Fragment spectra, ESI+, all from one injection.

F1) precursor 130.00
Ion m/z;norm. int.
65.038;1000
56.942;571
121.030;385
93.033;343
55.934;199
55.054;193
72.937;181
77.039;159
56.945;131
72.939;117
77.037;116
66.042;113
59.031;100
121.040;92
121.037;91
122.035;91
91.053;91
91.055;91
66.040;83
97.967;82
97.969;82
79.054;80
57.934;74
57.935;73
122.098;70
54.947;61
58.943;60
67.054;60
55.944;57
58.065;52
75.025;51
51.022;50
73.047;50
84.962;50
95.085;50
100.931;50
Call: No annotation. Retention 17.5 min.

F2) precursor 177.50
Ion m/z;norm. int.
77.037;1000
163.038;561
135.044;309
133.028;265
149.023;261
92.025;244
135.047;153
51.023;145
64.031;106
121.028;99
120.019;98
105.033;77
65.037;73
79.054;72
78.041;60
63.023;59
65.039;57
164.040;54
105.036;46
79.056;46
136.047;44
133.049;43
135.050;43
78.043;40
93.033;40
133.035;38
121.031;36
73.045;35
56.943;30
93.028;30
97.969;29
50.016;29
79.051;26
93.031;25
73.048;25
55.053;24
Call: Not annotated. Retention 17.5 min.

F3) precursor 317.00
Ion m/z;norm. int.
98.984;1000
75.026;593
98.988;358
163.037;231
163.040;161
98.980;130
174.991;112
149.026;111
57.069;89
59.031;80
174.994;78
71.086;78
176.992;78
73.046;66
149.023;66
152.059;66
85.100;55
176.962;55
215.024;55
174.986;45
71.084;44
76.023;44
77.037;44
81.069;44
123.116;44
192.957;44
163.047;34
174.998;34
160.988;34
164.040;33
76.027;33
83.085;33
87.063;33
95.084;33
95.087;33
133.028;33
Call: Small ions: 71.086 C5H11+. Retention 17.5 min.

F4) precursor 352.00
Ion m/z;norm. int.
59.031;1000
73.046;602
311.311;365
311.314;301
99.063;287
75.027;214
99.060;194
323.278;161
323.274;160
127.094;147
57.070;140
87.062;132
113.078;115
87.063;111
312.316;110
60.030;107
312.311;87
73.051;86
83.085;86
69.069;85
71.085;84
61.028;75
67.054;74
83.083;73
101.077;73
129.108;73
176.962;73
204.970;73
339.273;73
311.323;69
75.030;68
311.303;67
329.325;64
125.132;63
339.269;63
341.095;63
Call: Small ions: 125.132 C9H17+, 83.085 C6H11+, 57.070 C4H9+. Retention 17.5 min.

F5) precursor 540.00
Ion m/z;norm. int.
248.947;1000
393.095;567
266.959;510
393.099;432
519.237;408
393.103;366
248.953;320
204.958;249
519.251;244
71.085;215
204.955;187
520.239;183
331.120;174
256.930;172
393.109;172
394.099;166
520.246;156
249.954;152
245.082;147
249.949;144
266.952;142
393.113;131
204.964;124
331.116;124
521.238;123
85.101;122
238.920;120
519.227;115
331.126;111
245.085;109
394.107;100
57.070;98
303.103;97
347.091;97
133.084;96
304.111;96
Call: Small ions: 85.101 C6H13+, 57.070 C4H9+. Retention 17.5 min.

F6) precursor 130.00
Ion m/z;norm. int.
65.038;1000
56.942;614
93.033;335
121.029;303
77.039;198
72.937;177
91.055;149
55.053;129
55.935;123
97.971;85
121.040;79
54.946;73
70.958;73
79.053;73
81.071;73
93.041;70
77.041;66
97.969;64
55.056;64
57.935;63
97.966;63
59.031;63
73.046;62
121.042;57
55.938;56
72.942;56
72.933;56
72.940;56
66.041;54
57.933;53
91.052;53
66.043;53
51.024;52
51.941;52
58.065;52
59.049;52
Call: No annotation. Retention 17.5 min.

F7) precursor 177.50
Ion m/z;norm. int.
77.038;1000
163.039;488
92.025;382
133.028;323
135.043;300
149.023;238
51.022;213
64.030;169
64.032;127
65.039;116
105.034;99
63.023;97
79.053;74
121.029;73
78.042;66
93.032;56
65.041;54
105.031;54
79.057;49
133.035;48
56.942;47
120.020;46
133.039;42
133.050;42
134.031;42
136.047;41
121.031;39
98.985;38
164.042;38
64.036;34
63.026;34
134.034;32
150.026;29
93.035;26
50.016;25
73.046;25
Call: No annotation. Retention 17.5 min.

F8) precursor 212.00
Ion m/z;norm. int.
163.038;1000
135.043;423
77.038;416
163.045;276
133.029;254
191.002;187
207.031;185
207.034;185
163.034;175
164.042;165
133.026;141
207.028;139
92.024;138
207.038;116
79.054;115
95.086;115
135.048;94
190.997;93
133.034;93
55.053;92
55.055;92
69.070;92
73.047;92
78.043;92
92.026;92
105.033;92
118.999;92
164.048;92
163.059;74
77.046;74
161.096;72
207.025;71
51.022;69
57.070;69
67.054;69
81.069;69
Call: Unassigned. Retention 17.5 min.

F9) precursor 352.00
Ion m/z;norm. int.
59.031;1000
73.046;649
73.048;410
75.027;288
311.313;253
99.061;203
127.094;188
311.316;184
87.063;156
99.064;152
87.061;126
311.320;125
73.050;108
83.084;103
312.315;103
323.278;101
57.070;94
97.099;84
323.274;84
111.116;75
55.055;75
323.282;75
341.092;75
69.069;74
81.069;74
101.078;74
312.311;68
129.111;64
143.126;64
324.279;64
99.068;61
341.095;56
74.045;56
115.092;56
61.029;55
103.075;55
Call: Small ions: 61.029 C2H5O2+, 57.070 C4H9+. Retention 17.5 min.

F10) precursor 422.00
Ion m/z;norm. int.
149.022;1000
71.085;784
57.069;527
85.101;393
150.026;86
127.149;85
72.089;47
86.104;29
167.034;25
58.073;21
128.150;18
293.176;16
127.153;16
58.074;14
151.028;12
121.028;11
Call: Small ions: 127.149 C9H19+, 85.101 C6H13+, 57.069 C4H9+. Retention 17.5 min.

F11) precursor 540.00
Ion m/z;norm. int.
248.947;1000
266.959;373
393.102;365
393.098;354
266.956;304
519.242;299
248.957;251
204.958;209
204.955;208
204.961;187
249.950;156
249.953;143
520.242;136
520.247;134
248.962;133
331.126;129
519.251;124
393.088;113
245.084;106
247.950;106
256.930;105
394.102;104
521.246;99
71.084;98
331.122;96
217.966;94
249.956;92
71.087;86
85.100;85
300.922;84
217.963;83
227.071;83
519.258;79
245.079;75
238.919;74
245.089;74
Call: No annotation. Retention 17.5 min.

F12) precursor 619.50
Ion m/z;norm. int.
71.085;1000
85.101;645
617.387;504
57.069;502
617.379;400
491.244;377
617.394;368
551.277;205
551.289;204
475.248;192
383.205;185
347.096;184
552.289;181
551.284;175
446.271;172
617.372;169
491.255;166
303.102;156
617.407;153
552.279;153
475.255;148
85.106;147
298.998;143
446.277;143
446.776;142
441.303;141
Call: Small ions: 85.101 C6H13+, 57.069 C4H9+. Retention 17.5 min.

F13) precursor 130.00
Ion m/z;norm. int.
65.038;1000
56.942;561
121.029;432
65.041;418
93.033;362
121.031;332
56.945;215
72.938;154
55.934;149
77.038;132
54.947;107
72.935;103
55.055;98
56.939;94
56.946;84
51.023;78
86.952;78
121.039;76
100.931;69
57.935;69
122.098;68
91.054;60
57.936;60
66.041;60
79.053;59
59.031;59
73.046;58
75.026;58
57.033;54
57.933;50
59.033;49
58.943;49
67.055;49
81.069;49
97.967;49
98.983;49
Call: Unassigned. Retention 17.5 min.

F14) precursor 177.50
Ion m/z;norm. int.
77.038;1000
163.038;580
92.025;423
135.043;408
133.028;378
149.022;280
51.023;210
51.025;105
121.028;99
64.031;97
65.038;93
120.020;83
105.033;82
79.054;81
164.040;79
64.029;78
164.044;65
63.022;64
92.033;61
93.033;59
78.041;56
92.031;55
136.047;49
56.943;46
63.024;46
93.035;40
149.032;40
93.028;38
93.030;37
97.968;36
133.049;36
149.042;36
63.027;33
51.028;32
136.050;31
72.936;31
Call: Unassigned. Retention 17.5 min.

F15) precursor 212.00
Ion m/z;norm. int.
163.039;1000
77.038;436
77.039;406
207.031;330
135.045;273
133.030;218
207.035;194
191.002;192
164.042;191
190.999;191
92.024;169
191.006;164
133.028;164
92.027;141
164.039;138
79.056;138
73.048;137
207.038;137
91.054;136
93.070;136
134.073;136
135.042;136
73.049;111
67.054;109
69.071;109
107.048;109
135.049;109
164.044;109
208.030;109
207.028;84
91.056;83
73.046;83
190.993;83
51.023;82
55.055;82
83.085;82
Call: Small ions: 51.023 C4H3+. Retention 17.5 min.

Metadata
Sample: method: in-house method, reversed-phase LC-HRMS; run type: blank
Accession: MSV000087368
